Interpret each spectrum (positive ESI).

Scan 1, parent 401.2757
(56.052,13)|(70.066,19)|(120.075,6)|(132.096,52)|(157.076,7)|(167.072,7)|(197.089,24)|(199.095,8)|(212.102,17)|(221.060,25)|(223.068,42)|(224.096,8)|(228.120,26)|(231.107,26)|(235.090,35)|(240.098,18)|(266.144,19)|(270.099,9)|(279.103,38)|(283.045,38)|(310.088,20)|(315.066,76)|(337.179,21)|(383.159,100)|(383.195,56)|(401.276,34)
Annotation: Low-mass fragments fit 157.076 C10H9N2+, 70.066 C4H8N+. Often a marker: 70.066 (proline immonium); isomers are possible. Eluted at 14.0 min.

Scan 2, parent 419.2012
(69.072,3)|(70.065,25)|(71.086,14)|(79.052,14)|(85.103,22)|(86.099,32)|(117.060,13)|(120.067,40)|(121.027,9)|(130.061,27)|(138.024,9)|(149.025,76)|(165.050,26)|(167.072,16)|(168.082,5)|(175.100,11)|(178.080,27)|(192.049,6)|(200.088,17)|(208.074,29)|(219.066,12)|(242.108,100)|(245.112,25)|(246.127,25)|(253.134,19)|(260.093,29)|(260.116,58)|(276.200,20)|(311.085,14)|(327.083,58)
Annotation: Low-mass fragments fit 71.086 C5H11+, 70.065 C4H8N+. Often a marker: 70.065 (proline immonium); isomers are possible. Eluted at 14.0 min.

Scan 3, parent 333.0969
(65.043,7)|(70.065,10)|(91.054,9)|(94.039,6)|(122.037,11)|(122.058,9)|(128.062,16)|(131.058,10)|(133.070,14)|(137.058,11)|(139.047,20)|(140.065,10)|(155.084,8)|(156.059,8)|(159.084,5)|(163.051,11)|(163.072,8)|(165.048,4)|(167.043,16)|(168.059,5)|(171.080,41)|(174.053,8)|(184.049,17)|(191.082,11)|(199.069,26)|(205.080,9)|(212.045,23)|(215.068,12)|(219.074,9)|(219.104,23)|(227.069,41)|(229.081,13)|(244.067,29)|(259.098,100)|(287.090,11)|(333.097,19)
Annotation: Neutral losses: C2H2O3 to 259.098. Low-mass fragments fit 91.054 C7H7+, 70.065 C4H8N+. Eluted at 14.0 min.

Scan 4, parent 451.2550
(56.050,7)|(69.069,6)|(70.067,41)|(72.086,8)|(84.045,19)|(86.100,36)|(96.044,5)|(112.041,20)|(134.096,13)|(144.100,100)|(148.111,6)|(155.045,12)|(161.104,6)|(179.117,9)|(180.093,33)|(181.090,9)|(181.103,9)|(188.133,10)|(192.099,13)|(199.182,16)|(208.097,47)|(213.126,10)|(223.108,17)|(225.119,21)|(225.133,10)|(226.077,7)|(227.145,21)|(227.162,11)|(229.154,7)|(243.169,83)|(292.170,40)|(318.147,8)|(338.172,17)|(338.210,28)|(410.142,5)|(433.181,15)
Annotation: Low-mass fragments fit 134.096 C9H12N+, 84.045 C4H6NO+, 69.069 C5H9+, 56.050 C3H6N+. Often a marker: 84.045 (glutamate or glutamine fragment); isomers are possible. Eluted at 14.0 min.

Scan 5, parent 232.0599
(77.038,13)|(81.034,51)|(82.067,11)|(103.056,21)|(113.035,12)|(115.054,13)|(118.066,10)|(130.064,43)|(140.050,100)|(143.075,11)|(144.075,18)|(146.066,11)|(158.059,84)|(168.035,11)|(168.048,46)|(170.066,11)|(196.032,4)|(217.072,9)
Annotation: Tentative composition C12H10NO4+. Eluted at 14.0 min.

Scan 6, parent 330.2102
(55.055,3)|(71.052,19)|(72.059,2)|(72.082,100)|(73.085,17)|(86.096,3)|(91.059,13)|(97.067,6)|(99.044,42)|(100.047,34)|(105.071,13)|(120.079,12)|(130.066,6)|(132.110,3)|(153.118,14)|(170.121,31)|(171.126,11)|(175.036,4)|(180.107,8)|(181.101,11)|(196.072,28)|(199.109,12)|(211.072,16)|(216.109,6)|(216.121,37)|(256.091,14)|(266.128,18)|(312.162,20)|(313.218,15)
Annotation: Tentative composition C16H29N2O5+. What was isolated is the M+1 isotope of that ion. Eluted at 14.0 min.

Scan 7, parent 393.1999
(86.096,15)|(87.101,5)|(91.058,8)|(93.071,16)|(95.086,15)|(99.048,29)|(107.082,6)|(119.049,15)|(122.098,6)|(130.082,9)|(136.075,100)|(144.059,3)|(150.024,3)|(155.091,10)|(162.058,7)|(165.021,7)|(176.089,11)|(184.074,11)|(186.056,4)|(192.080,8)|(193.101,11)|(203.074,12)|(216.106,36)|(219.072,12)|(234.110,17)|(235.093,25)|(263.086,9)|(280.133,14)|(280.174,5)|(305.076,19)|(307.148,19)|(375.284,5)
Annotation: Low-mass fragments fit 95.086 C7H11+, 93.071 C7H9+, 86.096 C5H12N+. Eluted at 14.0 min.

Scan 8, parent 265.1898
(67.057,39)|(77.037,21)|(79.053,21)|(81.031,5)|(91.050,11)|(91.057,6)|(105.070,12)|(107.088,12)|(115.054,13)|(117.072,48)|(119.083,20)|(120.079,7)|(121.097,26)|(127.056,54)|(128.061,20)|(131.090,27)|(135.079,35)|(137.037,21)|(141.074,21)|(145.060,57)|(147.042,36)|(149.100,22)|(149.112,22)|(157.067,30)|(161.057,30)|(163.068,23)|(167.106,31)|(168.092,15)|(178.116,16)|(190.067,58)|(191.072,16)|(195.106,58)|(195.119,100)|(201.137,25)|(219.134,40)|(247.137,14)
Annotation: Low-mass fragments fit 105.070 C8H9+. Eluted at 14.1 min.

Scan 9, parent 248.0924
(55.023,14)|(55.936,7)|(65.039,8) C5H5+|(69.075,8)|(77.040,11) C6H5+|(91.056,34)|(97.061,7)|(97.067,6)|(98.096,5)|(103.054,51) C8H7+|(115.054,5) C9H7+|(118.062,13)|(120.078,75)|(128.046,22)|(128.062,20) C10H8+•|(129.070,17) C10H9+|(146.059,12) C9H8NO+|(156.082,40) C11H10N+ loss of C2H4O4|(157.071,9)|(164.051,6)|(174.089,57)|(184.065,20)|(184.080,5)|(202.087,100) C12H12NO2+ loss of CH2O2|(212.057,7)|(212.105,14)|(230.073,26)
Annotation: C13H14NO4+; most likely C13H13NO4 as [M+H]+. No structure assigned. Estimated probability 0.81. Eluted at 14.1 min.

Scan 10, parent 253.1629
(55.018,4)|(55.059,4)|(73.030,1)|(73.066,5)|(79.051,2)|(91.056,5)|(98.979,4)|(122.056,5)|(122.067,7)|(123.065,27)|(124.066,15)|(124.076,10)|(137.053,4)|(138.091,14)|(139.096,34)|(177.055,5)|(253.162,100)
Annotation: Tentative composition C14H22NO3+. What was isolated is the M+1 isotope of that ion. Eluted at 14.1 min.

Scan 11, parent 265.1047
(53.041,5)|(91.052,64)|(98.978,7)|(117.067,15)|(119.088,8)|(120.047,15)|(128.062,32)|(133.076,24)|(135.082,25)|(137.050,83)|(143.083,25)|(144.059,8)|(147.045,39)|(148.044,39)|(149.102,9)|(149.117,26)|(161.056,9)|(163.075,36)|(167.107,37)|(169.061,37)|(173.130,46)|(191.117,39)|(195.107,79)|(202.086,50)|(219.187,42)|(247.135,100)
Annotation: Tentative composition C14H17O5+. The call may need more than this one scan. Much of the strong signal is not assigned to this ion. Eluted at 14.1 min.

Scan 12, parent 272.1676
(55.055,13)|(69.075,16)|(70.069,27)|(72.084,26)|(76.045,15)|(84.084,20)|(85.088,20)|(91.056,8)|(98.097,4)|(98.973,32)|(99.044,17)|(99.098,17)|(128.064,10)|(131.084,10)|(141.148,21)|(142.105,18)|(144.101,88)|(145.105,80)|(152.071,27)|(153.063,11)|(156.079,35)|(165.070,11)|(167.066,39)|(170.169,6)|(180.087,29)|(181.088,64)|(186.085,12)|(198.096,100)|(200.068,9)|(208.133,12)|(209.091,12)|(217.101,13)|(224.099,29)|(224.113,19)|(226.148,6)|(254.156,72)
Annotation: Tentative composition C13H23N2O4+. What was isolated is the M+1 isotope of that ion. Eluted at 14.1 min.

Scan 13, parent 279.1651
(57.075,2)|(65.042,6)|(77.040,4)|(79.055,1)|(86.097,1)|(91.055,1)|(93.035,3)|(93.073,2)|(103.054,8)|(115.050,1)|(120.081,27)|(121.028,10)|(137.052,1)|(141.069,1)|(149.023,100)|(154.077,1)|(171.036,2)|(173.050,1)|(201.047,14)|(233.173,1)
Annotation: Low-mass fragments fit 120.081 C8H10N+. Often a marker: 120.081 (phenylalanine immonium); isomers are possible. Eluted at 14.1 min.

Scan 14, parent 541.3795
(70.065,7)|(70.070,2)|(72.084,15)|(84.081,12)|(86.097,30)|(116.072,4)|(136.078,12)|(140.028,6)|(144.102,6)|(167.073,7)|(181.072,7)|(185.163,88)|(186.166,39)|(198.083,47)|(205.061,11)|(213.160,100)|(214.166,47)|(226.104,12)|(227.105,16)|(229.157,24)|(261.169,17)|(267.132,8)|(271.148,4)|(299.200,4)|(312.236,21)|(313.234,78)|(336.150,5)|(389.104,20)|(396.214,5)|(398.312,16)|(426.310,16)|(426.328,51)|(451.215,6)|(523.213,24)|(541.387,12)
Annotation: C27H50N5O6+; most likely C27H49N5O6 as [M+H]+. No structure assigned. What was isolated is the M+1 isotope of that ion. Estimated probability 0.88. Eluted at 14.1 min.

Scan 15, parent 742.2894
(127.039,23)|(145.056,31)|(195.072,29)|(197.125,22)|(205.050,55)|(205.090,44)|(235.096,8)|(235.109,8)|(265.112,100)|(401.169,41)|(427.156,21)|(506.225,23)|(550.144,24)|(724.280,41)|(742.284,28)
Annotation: Neutral losses: H2O to 724.280. Ranked ion formulas (unconfirmed): C38H48NO12S+, score 0.22. Eluted at 14.1 min.

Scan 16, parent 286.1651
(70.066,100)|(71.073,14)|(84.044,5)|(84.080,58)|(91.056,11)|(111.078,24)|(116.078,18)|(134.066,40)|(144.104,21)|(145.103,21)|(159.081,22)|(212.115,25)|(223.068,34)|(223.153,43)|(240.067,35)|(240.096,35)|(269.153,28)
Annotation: Low-mass fragments fit 84.080 C5H10N+, 84.044 C4H6NO+, 70.066 C4H8N+. Often a marker: 84.080 (lysine or pipecolate immonium), 70.066 (proline immonium); isomers are possible. Ranked ion formulas (unconfirmed): C14H24NO5+, score 0.22. Eluted at 14.2 min.

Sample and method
Source given for the study: vinegar
Acquired on: Agilent 5977B,  TripleTOF5600
Material: commercial vinegar
Study: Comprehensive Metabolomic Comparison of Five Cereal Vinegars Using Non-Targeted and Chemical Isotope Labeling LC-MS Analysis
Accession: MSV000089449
